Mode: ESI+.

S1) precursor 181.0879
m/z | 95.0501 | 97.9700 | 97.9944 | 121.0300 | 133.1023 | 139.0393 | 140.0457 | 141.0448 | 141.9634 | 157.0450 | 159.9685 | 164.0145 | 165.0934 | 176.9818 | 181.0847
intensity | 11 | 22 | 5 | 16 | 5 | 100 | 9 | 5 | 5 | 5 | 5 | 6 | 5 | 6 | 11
label | C6H7O+ (C4H6O2 lost) | - | - | - | - | C7H7O3+ (C3H6 lost) | - | - | - | - | - | - | - | - | C10H13O3+ (precursor)
ID: Tentatively Propylparaben, CCCOC(=O)c1ccc(O)cc1 (C10H12O3, [M+H]+). Class: Benzene and substituted derivatives. Estimated probability 0.54. Retention time: 4.1 min.
Candidates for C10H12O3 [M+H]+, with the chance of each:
- Propylparaben, CCCOC(=O)c1ccc(O)cc1: 0.54
- Isopropylparaben, CC(C)OC(=O)c1ccc(O)cc1: 0.23
- something else: 0.23

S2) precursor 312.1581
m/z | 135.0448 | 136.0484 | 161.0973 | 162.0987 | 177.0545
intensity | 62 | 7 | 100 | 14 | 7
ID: Tentative composition C19H22NO3+. Retention time: 7.2 min.

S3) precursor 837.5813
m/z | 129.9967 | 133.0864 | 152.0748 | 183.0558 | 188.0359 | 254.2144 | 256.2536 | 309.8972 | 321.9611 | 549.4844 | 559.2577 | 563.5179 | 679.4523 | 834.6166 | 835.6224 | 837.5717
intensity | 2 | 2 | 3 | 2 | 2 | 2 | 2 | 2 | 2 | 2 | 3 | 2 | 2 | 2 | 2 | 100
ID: Tentative composition C46H86KO10+. This ion alone may not settle the call. Retention time: 8.4 min.

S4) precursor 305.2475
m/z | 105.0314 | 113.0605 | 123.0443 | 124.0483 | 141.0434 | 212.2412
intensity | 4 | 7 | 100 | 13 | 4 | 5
label | C7H5O+ | C6H9O2+ | C7H7O2+ | - | - | -
ID: Tentative composition C20H33O2+. Estimated probability 0.71. Retention time: 8.8 min.
Candidates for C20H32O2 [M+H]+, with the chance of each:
- 11-methyldodecyl benzoate, CC(C)CCCCCCCCCCOC(=O)c1ccccc1: 0.39
- tridecyl benzoate, CCCCCCCCCCCCCOC(=O)c1ccccc1: 0.14
- 3-methyldodecyl benzoate, CCCCCCCCCC(C)CCOC(=O)c1ccccc1: 0.04
- something else: 0.43

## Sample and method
Source: Homo sapiens
Acquired on: maXis
Preparation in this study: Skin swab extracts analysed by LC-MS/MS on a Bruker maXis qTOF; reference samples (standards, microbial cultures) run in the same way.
Material: skin swab
Data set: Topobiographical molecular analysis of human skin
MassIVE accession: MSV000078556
